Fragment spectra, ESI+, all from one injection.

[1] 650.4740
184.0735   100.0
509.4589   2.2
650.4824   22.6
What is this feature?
Likely formula C34H68NO8P ([M+H]+, ion C34H69NO8P+). Likely class: Glycerophospholipids.

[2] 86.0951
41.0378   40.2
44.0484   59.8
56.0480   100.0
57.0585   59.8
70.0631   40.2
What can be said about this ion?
Likely formula C5H11N ([M+H]+, ion C5H12N+). Likely class: Organonitrogen compounds.
Fragment ions: 56.0480 C3H6N+ (loss of C2H6); 44.0484 C2H6N+ (loss of C3H6); 41.0378 C3H5+ (loss of C2H7N)

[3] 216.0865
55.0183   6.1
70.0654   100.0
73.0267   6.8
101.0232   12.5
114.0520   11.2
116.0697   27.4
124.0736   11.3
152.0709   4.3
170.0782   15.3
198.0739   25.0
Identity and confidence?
[M+H]+ of C9H13NO5, probably Succinyl-L-proline, O=C(O)CCC(=O)N1CCCC1C(=O)O. Likely class: Carboxylic acids and derivatives.
Fragment ions: 198.0739 C9H12NO4+ (loss of H2O); 152.0709 C8H10NO2+ (loss of CH2O2 + H2O); 124.0736 C7H10NO+ (loss of C2H4O4); 116.0697 C5H10NO2+ from *N1CCCC1C(=O)O; 101.0232 C4H5O3+ from *C(=O)CCC(=O)O; 73.0267 C3H5O2+; 70.0654 C4H8N+ pyrrolinium (proline/pyrrolidine immonium); 55.0183 C3H3O+
Possible structures for C9H13NO5 [M+H]+ (probability): Succinyl-L-proline, O=C(O)CCC(=O)N1CCCC1C(=O)O (0.77); none of these (0.23)

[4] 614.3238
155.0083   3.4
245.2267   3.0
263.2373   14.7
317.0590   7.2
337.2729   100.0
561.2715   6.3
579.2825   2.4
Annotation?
Tentative composition C27H53NO12P+. This ion alone may not settle the call.
Fragment ions: 337.2729 C21H37O3+; 263.2373 C18H31O+

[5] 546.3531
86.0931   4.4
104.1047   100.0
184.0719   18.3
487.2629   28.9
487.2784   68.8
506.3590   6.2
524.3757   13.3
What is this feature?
Tentative composition C26H54NNaO7P+.

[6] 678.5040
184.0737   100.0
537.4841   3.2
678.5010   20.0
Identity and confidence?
Probably PC 28:0, C36H72NO8P, as [M+H]+.

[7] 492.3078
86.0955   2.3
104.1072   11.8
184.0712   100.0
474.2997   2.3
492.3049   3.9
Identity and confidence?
The ion is C24H47NO7P+. Likely class: Glycerophospholipids. A better scan would help confirm this.
Fragment ions: 492.3049 C24H47NO7P+ precursor; 184.0712 C5H15NO4P+; 104.1072 C5H14NO+

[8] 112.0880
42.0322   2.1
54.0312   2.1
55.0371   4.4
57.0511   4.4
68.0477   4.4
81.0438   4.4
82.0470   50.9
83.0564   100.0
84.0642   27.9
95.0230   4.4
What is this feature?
Tentative composition C5H10N3+. Some main peaks are unassigned, so the spectrum may be mixed.

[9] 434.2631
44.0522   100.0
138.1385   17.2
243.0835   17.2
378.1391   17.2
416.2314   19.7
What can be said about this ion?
The ion is C21H41NO6P+. This ion alone may not settle the call. Some main peaks are unassigned, so the spectrum may be mixed.

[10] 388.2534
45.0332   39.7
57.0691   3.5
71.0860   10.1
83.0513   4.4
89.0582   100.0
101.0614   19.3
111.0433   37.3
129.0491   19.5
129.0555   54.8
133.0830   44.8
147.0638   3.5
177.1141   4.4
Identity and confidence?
Likely Octaethylene glycol, OCCOCCOCCOCCOCCOCCOCCOCCO or a close isomer (C16H34O9, [M+NH4]+). Likely class: Organooxygen compounds.
Fragment ions: 129.0555 C6H9O3+; 111.0433 C6H7O2+; 101.0614 C5H9O2+; 89.0582 C4H9O2+; 71.0860 C5H11+; 45.0332 C2H5O+
Possible structures for C16H34O9 [M+NH4]+ (probability): Octaethylene glycol, OCCOCCOCCOCCOCCOCCOCCOCCO (0.42); none of these (0.58)

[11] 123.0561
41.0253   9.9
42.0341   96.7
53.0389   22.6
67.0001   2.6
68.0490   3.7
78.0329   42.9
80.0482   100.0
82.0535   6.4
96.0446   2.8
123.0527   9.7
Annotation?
Tentative composition C6H7N2O+.
Fragment ions: 80.0482 C5H6N+ (loss of HNCO); 78.0329 C5H4N+ (loss of CH3NO); 53.0389 C4H5+ (loss of C2H2N2O); 42.0341 C2H4N+ (loss of C4H3NO)
Possible structures for C6H6N2O [M+H]+ (probability): Nicotinamide, NC(=O)c1cccnc1 (0.24); none of these (0.76)

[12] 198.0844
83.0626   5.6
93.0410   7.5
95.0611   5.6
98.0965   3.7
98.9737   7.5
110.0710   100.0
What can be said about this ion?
[M+H]+ of C8H11N3O3, probably N-Acetylhistidine, CC(=O)NC(Cc1cnc[nH]1)C(=O)O. Likely class: Carboxylic acids and derivatives.
Fragment ions: 110.0710 C5H8N3+ histidine immonium; 95.0611 C5H7N2+
Possible structures for C8H11N3O3 [M+H]+ (probability): N-Acetylhistidine, CC(=O)NC(Cc1cnc[nH]1)C(=O)O (0.82); none of these (0.18)

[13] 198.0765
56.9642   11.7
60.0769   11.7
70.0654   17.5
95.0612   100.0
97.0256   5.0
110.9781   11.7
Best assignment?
Tentative composition C9H12NO4+. This ion alone may not settle the call. Some main peaks are unassigned, so the spectrum may be mixed.

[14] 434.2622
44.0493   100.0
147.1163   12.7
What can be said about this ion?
Tentative composition C21H41NO6P+. This ion alone may not settle the call.
Fragment ions: 147.1163 C11H15+; 44.0493 C2H6N+

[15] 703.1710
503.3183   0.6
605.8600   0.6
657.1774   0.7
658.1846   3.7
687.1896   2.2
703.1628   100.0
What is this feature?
Tentative composition C24H40KO21+. This ion alone may not settle the call.
